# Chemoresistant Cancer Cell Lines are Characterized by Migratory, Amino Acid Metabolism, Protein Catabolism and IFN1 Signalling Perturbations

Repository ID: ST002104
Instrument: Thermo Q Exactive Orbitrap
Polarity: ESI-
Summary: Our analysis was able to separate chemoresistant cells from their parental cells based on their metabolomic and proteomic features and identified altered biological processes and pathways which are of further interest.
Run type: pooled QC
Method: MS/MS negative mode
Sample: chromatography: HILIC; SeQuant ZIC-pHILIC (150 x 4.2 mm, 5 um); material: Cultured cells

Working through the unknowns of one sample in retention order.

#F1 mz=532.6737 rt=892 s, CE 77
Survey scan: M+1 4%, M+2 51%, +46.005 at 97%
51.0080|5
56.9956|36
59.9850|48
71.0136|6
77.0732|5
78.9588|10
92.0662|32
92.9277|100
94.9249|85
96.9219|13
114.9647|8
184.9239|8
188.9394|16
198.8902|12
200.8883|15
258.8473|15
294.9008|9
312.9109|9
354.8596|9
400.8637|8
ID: Likely inorganic or metal-containing ion. (p = 0.65)

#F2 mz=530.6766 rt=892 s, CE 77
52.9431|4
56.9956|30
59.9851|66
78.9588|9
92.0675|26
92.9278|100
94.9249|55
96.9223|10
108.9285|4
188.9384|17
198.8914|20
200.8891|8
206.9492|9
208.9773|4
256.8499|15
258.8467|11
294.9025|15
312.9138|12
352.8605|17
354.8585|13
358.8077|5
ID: Likely inorganic or metal-containing ion. (p = 0.80) The spectrum may be mixed.

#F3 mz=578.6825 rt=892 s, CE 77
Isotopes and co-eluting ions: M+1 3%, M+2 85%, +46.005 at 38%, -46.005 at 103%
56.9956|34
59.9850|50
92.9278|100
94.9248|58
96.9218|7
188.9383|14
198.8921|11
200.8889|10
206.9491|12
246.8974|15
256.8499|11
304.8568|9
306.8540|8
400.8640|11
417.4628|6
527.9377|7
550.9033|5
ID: Likely inorganic or metal-containing ion. (p = 0.80)

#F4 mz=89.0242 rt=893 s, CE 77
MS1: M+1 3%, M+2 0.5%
59.0136|9 [C2H3O2- (loss of CH2O)]
71.0136|9 [C3H3O2- (loss of H2O)]
72.9927|3 [C2HO3- (loss of CH4)]
89.0242|100 [C3H5O3- (precursor)]
ID: Tentatively Glyceraldehyde, O=CC(O)CO (C3H6O3, [M-H]-). Likely class: Organooxygen compounds. (p = 0.60).
Candidates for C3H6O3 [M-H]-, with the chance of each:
- Glyceraldehyde, O=CC(O)CO 0.60
- 1,1-dihydroxypropan-2-one, CC(=O)C(O)O 0.04
- not listed 0.36

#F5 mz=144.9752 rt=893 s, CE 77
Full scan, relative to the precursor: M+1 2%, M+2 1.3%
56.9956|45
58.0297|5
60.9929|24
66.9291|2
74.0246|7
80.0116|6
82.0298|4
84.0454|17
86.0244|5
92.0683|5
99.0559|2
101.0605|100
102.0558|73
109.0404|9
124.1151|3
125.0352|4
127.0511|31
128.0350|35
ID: Unassigned.

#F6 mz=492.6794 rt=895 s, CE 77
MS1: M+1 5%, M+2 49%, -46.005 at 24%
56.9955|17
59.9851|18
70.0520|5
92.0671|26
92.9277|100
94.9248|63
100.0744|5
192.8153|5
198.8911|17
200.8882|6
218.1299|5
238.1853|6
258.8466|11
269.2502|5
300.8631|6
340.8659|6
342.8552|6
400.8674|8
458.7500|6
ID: Likely inorganic or metal-containing ion. (p = 0.65)

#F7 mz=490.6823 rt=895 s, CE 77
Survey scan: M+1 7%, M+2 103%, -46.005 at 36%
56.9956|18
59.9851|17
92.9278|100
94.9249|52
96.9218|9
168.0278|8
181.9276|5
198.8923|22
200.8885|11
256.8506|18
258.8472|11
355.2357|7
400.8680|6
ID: Likely inorganic or metal-containing ion. (p = 0.80)

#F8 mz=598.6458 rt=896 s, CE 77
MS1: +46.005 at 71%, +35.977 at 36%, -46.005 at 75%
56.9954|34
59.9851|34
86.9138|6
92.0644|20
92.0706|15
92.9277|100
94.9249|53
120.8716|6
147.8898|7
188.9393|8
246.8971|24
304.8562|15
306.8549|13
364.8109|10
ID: Likely inorganic or metal-containing ion. (p = 0.80)

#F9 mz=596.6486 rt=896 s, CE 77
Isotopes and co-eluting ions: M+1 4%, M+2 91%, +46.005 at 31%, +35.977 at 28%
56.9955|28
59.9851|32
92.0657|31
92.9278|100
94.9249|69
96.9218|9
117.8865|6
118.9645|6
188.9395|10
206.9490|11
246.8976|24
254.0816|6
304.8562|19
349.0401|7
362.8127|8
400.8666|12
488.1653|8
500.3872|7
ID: Likely inorganic or metal-containing ion. (p = 0.80)

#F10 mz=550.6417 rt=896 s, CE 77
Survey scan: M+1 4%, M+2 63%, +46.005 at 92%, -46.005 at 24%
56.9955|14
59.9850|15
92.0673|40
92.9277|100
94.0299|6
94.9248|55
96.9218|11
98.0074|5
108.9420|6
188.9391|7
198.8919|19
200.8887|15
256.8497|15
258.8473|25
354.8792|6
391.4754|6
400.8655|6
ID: Likely inorganic or metal-containing ion. (p = 0.80)

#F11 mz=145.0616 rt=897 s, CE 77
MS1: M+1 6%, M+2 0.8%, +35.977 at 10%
56.9956|13
58.0296|5 [C2H4NO- (loss of C3H5NO2)]
60.9929|6 [CHO3- (loss of C4H8N2)]
67.0300|2
74.0246|9 [C2H4NO2- glycinate]
82.0297|4
84.0454|13 [C4H6NO- (loss of CH3NO2)]
92.0686|3
99.0565|2
101.0606|45
102.0558|100 [C4H8NO2- (loss of HNCO)]
109.0403|7 [C5H5N2O- (loss of 2 H2O)]
125.0351|4
127.0509|21 [C5H7N2O2- (loss of H2O)]
128.0351|45 [C5H6NO3- (loss of NH3)]
145.0616|14 [C5H9N2O3- (precursor)]
ID: Likely Glutamine, NC(=O)CCC(N)C(=O)O (C5H10N2O3, [M-H]-). Likely class: Carboxylic acids and derivatives. (p = 0.84).
Candidates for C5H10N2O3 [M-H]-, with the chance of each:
- Glutamine, NC(=O)CCC(N)C(=O)O 0.84
- not listed 0.16

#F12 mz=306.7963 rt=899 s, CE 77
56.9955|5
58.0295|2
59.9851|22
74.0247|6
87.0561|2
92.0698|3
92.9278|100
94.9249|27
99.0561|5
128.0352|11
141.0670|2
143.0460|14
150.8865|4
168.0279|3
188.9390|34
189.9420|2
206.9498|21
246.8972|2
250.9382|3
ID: Likely inorganic or metal-containing ion. (p = 0.80) The spectrum may be mixed.

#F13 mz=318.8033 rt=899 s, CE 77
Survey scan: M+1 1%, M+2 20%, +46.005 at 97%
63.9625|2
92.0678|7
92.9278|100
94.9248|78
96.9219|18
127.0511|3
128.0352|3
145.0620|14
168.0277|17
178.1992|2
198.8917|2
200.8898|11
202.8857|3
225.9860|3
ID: Likely inorganic or metal-containing ion. (p = 0.65)

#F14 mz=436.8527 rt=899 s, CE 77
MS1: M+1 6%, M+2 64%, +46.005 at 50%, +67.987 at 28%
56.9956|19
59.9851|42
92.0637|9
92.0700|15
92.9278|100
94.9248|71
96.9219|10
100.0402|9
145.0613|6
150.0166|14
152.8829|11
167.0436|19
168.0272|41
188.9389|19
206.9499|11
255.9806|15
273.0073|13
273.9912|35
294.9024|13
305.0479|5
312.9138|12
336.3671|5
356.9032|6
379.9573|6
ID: Not annotated.

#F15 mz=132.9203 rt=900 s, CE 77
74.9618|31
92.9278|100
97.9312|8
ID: Probably not a sample metabolite as such: salt cluster ion, HOCl2Na2-. (p = 0.93) The spectrum may be mixed.

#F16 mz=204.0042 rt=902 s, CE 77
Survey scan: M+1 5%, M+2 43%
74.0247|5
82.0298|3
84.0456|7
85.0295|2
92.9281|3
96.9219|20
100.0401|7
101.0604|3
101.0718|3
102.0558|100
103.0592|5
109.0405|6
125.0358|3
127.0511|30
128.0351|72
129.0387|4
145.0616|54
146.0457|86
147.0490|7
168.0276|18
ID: Mass differences fit HCl to 168.0276.
